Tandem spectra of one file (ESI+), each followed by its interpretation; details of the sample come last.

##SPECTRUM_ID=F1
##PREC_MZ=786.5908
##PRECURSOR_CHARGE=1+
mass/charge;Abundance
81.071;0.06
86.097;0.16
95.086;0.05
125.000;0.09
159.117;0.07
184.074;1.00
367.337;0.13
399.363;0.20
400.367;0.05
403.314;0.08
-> Fragments with one fitting formula: 95.086 C7H11+, 86.097 C5H12N+, 81.071 C6H9+. No confident formula. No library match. Retention time: 16.0 min.

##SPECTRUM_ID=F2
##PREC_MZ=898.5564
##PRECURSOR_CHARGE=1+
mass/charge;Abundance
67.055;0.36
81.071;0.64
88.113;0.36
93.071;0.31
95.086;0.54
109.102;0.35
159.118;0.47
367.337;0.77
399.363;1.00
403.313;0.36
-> Fragments with one fitting formula: 159.118 C12H15+, 109.102 C8H13+, 95.086 C7H11+, 93.071 C7H9+, 88.113 C5H14N+, 81.071 C6H9+, 67.055 C5H7+. No confident formula. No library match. Retention time: 15.8 min.

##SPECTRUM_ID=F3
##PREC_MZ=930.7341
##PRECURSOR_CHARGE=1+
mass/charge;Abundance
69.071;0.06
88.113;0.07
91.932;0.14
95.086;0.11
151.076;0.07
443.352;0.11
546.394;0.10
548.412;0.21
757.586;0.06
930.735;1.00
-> Fragments with one fitting formula: 95.086 C7H11+, 88.113 C5H14N+, 69.071 C5H9+. No confident formula. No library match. Retention time: 17.8 min.

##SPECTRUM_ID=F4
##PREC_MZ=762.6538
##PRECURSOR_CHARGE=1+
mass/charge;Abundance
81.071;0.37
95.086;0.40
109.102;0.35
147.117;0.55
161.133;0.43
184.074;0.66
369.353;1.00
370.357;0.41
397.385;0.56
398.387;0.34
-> Fragments with one fitting formula: 109.102 C8H13+, 95.086 C7H11+, 81.071 C6H9+. No confident formula. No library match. Retention time: 16.4 min.

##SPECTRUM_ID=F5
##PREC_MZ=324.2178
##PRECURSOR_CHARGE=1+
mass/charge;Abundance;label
59.061;0.11;
62.983;0.07;
90.978;0.08;
91.926;0.09;
91.932;0.41;
149.024;1.00;C8H5O3+ loss of C10H25NO
186.145;0.06;
205.087;0.20;
235.781;0.05;
-> C18H30NO4+; most likely C18H26O4 as [M+NH4]+. No structure assigned. Likely class: Benzene and substituted derivatives. Confidence 0.76. Retention time: 17.5 min.
Candidates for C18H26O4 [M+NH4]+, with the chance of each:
  Dipentyl phthalate, CCCCCOC(=O)c1ccccc1C(=O)OCCCCC 0.08
  1-O-hexyl 2-O-(2-methylpropyl) benzene-1,2-dicarboxylate, CCCCCCOC(=O)c1ccccc1C(=O)OCC(C)C 0.03
  1-O-butyl 2-O-hexyl benzene-1,2-dicarboxylate, CCCCCCOC(=O)c1ccccc1C(=O)OCCCC 0.03
  none of these 0.86

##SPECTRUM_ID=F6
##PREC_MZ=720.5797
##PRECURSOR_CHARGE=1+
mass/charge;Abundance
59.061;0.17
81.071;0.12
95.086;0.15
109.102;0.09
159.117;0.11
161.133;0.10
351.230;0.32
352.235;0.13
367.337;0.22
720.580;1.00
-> Likely the lipid CE 22:6 (C49H76O2, [M+Na]+). What was isolated is the M+1 isotope of that ion. Confidence 0.71. Retention time: 16.6 min.

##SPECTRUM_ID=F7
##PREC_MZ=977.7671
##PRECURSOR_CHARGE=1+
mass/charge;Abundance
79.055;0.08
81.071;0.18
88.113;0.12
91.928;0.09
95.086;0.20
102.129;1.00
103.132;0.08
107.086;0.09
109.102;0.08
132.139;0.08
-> Fragments with one fitting formula: 132.139 C7H18NO+, 109.102 C8H13+, 107.086 C8H11+, 102.129 C6H16N+, 95.086 C7H11+, 88.113 C5H14N+, 81.071 C6H9+, 79.055 C6H7+. No confident formula. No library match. Retention time: 15.3 min.

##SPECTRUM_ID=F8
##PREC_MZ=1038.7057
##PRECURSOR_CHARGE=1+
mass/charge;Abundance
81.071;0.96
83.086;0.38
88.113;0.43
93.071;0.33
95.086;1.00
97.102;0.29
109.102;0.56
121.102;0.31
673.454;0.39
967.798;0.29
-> Fragments with one fitting formula: 121.102 C9H13+, 109.102 C8H13+, 97.102 C7H13+, 95.086 C7H11+, 93.071 C7H9+, 88.113 C5H14N+, 83.086 C6H11+, 81.071 C6H9+. No confident formula. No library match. Retention time: 15.5 min.

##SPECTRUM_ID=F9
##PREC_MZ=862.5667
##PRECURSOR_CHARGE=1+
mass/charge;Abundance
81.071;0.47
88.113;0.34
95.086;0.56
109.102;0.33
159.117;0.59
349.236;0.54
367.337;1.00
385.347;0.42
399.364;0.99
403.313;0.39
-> Fragments with one fitting formula: 109.102 C8H13+, 95.086 C7H11+, 88.113 C5H14N+, 81.071 C6H9+. No confident formula. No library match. Retention time: 15.0 min.

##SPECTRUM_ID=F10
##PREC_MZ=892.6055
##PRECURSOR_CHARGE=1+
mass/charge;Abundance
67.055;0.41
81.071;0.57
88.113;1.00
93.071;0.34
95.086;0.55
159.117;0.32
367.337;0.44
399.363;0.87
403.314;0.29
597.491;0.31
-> Fragments with one fitting formula: 95.086 C7H11+, 93.071 C7H9+, 88.113 C5H14N+, 81.071 C6H9+, 67.055 C5H7+. No confident formula. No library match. Retention time: 15.4 min.

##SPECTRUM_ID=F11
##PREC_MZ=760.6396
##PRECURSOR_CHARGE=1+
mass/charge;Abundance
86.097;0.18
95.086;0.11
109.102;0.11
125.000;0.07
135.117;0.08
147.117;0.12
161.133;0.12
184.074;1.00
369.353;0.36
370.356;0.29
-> Fragments with one fitting formula: 109.102 C8H13+, 95.086 C7H11+, 86.097 C5H12N+. No confident formula. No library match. Retention time: 16.1 min.

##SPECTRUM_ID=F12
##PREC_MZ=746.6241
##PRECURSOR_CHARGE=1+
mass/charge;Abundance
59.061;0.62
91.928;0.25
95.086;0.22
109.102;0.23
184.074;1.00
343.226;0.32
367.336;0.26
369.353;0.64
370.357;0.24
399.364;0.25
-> Fragments with one fitting formula: 109.102 C8H13+, 95.086 C7H11+, 59.061 C2H7N2+. No confident formula. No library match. Retention time: 15.3 min.

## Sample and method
Organism or sample type: Homo sapiens
Mass spectrometer: Q-Exactive
Preparation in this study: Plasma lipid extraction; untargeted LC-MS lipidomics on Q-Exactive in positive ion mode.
Material: plasma
Method: positive mode LC-MS, Q-Exactive
Clinical group: normal control
Study: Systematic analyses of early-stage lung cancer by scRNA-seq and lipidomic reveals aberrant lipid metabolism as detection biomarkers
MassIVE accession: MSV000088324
